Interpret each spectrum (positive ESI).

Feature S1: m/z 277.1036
mass=56.0495;height=19 [C3H6N+] mass=57.0337;height=2 mass=60.0448;height=4 [C2H6NO+] mass=70.0657;height=2 mass=74.0599;height=5 [C3H8NO+] mass=84.0443;height=100 [C4H6NO+] mass=84.0807;height=9 [C5H10N+] mass=85.0277;height=2 mass=85.0478;height=4 mass=98.0612;height=2 mass=102.0552;height=21 [C4H8NO2+] mass=103.0578;height=3 mass=116.0709;height=6 [C5H10NO2+] mass=129.0658;height=2 mass=130.0499;height=27 [C5H8NO3+] mass=130.0869;height=3 mass=131.0545;height=3 mass=143.0814;height=3 mass=148.0605;height=22 [C5H10NO4+] mass=149.0631;height=3 mass=159.0789;height=2 mass=161.0918;height=4 [C6H13N2O3+] mass=167.0808;height=3 mass=173.0925;height=2 mass=195.0770;height=2 mass=195.1110;height=3 mass=241.0828;height=8 [C10H13N2O5+ (2 H2O lost)] mass=259.0954;height=2
Result: [M+H]+ of C10H16N2O7; a weak lead is Glu-glu, NC(CCC(=O)O)C(=O)NC(CCC(=O)O)C(=O)O or something close to it. Likely class: Carboxylic acids and derivatives. Confidence 0.67. It comes off at 1.3 min.
Structure candidates for C10H16N2O7 [M+H]+, most likely first: Glu-glu, NC(CCC(=O)O)C(=O)NC(CCC(=O)O)C(=O)O, p=0.67; .gamma.-Glutamyl-L-glutamic Acid, NC(CCC(=O)NC(CCC(=O)O)C(=O)O)C(=O)O, p=0.07; something else, p=0.26

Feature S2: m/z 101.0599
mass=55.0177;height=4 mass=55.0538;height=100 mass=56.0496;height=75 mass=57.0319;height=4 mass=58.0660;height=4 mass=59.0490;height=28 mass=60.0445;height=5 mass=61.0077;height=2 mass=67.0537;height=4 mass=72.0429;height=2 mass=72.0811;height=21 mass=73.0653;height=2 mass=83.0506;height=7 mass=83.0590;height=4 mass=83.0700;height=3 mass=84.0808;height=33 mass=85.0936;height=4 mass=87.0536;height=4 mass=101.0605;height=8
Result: Mass differences fit C2H2O to 59.0490, CH2O2 to 55.0538. Small ions: 59.0490 C3H7O+, 56.0496 C3H6N+, 55.0538 C4H7+. No confident formula. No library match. It comes off at 1.3 min.

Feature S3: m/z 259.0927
mass=56.0497;height=21 [C3H6N+] mass=70.0653;height=23 [C4H8N+] mass=83.0611;height=7 [C4H7N2+] mass=84.0445;height=78 [C4H6NO+] mass=84.0806;height=100 [C5H10N+] mass=85.0400;height=4 [C3H5N2O+] mass=85.0839;height=6 mass=86.0706;height=4 mass=86.0962;height=38 [C5H12N+] mass=98.0600;height=5 [C5H8NO+] mass=102.0546;height=8 [C4H8NO2+] mass=110.0711;height=19 mass=125.0713;height=5 [C6H9N2O+] mass=129.1022;height=56 [C6H13N2O+] mass=130.0504;height=4 [C5H8NO3+] mass=130.0865;height=46 [C6H12NO2+] mass=130.1054;height=6 mass=147.1138;height=46 mass=155.0816;height=14 [C7H11N2O2+] mass=157.0983;height=12 mass=175.1193;height=4 mass=181.0977;height=6 [C9H13N2O2+ (CH2O4 lost)] mass=195.1131;height=8 mass=199.1087;height=21 mass=200.1142;height=4 mass=214.1299;height=15 mass=241.1214;height=4 mass=259.0912;height=4 [C10H15N2O6+ precursor]
Result: Ion formula probably C10H15N2O6+. This scan alone may not settle the call. Confidence 0.81. It comes off at 1.3 min.
Structure candidates, most likely first: O=C(O)CCC1N=C(O)C(CCC(=O)O)N=C1O as [M+H]+, p=0.10; PyroGlu-Glu, O=C(O)CCC(NC(=O)C1CCC(=O)N1)C(=O)O as [M+H]+, p=0.06; .gamma.-Glutamyl-L-glutamic Acid, NC(CCC(=O)NC(CCC(=O)O)C(=O)O)C(=O)O as [M+H-H2O]+, p=0.04; something else, p=0.80

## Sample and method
Source: Pseudomonas aeruginosa
Acquired on: timsTOF Pro
Medium: LB medium
Method: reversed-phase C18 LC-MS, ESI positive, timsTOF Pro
Extract: methanol
Time: grown to OD600 about 2
Material: bacterial cell pellet
Strain: isolate CH4681
Project: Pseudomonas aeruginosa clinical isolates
Tags: Pseudomonas aeruginosa
Repository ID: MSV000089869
